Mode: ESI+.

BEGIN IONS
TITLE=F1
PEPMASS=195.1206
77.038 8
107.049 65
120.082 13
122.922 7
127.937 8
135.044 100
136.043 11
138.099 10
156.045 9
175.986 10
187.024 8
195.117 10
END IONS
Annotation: Composition C11H16NO2+; not identified further. What was isolated is the M+1 isotope of that ion. Observed at 3.6 min.

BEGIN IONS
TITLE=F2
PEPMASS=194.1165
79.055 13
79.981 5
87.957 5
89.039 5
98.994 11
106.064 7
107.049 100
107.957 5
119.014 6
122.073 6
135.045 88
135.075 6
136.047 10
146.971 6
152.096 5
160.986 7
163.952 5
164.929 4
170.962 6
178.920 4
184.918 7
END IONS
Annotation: Composition C11H16NO2+; not identified further. A better scan would help confirm this. Observed at 3.8 min.
Fragment ions: 89.039 = C7H5+ (C4H11NO2 lost); 106.064 = C7H8N+ (C4H8O2 lost); 107.049 = C7H7O+ (C4H9NO lost); 135.045 = C8H7O2+ (C3H9N lost)
Candidates, with the chance of each: (4-carboxyphenyl)methyl-trimethylazanium, C[N+](C)(C)Cc1ccc(C(=O)O)cc1 as [M]+ (0.11); 2-phenyl-2-(trimethylazaniumyl)acetate, C[N+](C)(C)C(C(=O)[O-])c1ccccc1 as [M+H]+ (0.03); C[N+](C)(C)CC(=O)c1ccc(O)cc1 as [M]+ (in silico) (0.03); none of these (0.83)

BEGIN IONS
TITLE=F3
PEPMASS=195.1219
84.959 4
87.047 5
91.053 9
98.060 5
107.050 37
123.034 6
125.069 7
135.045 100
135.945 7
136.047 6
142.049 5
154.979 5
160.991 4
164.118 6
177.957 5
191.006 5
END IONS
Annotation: By mass alone: 98.060 C5H8NO+. Observed at 4.3 min.

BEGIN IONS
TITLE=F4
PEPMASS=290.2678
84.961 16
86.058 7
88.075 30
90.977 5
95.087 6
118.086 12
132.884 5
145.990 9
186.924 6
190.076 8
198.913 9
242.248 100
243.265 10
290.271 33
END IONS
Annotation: Best ion formula, uncertain: C16H36NO3+. A better scan would help confirm this. Observed at 4.3 min.
Fragment ions: 118.086 = C5H12NO2+ (C11H24O lost); 242.248 = C15H32NO+ (CH4O2 lost); 290.271 = C16H36NO3+ (precursor)

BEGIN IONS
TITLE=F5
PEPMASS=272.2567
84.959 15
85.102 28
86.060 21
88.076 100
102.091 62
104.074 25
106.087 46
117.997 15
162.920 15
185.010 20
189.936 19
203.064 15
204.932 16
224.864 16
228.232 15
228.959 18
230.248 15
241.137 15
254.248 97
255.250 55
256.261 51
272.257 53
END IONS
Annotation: Composition C16H34NO2+; not identified further. A better scan would help confirm this. Observed at 4.3 min.

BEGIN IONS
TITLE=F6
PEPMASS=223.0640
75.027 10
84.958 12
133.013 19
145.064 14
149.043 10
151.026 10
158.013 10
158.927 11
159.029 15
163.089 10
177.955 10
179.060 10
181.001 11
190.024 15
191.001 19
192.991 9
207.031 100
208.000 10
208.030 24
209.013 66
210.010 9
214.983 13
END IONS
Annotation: Best ion formula, uncertain: C9H19S3+. A better scan would help confirm this. Much of the strong signal is not assigned to this ion. Observed at 4.4 min.

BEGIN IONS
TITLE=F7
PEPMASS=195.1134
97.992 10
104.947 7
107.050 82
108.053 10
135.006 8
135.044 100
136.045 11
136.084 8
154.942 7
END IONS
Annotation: Composition C10H15N2O2+; not identified further. A better scan would help confirm this. Observed at 4.5 min.
Fragment ions: 107.050 = C7H7O+ (C3H8N2O lost); 135.044 = C8H7O2+ (C2H8N2 lost)
Candidates for C10H14N2O2 [M+H]+, with the chance of each: 2-aminoethyl 4-(aminomethyl)benzoate, NCCOC(=O)c1ccc(CN)cc1 (0.05); N-(2-aminoethyl)-2-(4-hydroxyphenyl)acetamide, NCCNC(=O)Cc1ccc(O)cc1 (0.03); 4-[(2-aminoethylamino)methyl]benzoic acid, NCCNCc1ccc(C(=O)O)cc1 (0.03); none of these (0.89)

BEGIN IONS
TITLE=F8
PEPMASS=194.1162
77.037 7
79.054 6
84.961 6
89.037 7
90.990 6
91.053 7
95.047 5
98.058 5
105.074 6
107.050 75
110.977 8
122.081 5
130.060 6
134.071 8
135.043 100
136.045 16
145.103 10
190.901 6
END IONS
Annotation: Precursor loses C3H9N to 135.043. By mass alone: 107.050 C7H7O+, 79.054 C6H7+. Observed at 4.6 min.

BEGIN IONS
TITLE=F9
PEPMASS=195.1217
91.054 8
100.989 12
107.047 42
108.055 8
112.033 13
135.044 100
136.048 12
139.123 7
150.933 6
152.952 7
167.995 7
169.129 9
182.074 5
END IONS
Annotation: Composition C11H16NO2+; not identified further. What was isolated is the M+1 isotope of that ion. Observed at 4.6 min.

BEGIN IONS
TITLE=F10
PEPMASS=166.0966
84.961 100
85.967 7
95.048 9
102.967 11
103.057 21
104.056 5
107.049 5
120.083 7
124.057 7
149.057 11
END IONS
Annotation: Best ion formula, uncertain: C8H12N3O+. A better scan would help confirm this. Much of the strong signal is not assigned to this ion. Observed at 4.8 min.

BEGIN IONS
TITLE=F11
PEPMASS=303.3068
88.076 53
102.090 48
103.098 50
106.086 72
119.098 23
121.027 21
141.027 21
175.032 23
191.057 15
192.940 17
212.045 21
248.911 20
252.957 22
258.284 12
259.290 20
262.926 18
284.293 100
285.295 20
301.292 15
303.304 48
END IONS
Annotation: By mass alone: 103.098 C3H11N4+, 88.076 C4H10NO+. Observed at 5.0 min.

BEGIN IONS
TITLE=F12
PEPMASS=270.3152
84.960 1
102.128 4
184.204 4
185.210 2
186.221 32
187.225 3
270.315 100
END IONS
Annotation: Composition C18H40N+; not identified further. Likely class: Organonitrogen compounds. A better scan would help confirm this. Observed at 5.3 min.
Fragment ions: 102.128 = C6H16N+ (C12H24 lost); 186.221 = C12H28N+ (C6H12 lost); 270.315 = C18H40N+ (precursor)

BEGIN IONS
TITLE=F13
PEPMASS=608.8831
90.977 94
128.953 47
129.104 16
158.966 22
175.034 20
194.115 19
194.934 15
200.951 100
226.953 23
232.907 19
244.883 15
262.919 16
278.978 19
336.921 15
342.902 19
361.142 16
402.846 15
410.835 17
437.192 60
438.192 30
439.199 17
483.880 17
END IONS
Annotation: Likely inorganic or metal-containing ion. Observed at 5.4 min.

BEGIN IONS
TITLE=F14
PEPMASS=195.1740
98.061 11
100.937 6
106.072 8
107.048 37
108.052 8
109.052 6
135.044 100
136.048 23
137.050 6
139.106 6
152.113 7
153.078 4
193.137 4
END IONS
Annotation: Composition C13H23O+; not identified further. A better scan would help confirm this. Much of the strong signal is not assigned to this ion. Observed at 6.1 min.

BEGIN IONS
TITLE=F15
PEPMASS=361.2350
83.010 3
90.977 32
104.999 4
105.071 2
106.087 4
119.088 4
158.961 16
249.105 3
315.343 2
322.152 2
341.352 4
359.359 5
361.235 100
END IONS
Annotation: Best ion formula, uncertain: C20H34NaO4+. A better scan would help confirm this. Observed at 6.4 min.

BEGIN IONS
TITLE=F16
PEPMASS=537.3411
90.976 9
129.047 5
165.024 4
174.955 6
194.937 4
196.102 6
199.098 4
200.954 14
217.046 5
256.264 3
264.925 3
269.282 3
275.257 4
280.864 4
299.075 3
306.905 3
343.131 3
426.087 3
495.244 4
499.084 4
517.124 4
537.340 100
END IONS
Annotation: Best ion formula, uncertain: C28H50NaO8+. A better scan would help confirm this. Observed at 6.4 min.

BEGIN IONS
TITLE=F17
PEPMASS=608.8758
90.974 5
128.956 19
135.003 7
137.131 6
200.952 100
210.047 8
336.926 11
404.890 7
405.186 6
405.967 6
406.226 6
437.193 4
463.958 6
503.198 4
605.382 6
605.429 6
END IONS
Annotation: Likely inorganic or metal-containing ion. A better scan would help confirm this. Observed at 6.4 min.

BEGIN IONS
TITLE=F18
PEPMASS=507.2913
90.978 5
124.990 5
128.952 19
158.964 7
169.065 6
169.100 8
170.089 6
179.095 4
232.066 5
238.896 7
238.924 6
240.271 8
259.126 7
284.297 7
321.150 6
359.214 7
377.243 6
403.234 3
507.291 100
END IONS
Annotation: Best ion formula, uncertain: C26H44NaO8+. A better scan would help confirm this. Observed at 6.4 min.

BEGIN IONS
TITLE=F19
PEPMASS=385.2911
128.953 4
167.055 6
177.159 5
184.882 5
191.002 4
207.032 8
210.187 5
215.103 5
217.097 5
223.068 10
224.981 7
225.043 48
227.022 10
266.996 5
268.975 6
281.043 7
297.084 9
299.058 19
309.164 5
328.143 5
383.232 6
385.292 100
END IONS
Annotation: Likely siloxane background ion. A better scan would help confirm this. Observed at 6.5 min.

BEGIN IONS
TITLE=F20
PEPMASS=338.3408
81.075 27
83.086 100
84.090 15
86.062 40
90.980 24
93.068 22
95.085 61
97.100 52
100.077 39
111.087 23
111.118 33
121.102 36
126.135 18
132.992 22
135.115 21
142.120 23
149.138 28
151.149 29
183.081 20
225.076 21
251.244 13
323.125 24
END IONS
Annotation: Composition C22H44NO+; not identified further. Observed at 6.5 min.

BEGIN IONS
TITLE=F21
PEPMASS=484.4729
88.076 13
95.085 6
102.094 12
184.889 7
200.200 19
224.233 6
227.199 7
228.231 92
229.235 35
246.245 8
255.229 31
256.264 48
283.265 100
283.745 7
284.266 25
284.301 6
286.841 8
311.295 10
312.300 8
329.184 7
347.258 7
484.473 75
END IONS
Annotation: Composition C30H62NO3+; not identified further. A better scan would help confirm this. Observed at 6.6 min.
Fragment ions: 88.076 = C4H10NO+; 95.085 = C7H11+; 227.199 = C14H27O2+; 228.231 = C14H30NO+; 256.264 = C16H34NO+; 283.265 = C18H35O2+; 311.295 = C20H39O2+ (C10H23NO lost); 484.473 = C30H62NO3+ (precursor)

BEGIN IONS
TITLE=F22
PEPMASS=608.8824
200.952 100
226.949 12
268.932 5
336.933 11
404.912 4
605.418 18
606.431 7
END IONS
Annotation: Likely inorganic or metal-containing ion. Observed at 6.7 min.

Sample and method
Acquired on: maXis
Study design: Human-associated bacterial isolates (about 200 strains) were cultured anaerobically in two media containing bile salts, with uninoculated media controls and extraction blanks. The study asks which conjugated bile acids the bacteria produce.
Run type: blank
Method: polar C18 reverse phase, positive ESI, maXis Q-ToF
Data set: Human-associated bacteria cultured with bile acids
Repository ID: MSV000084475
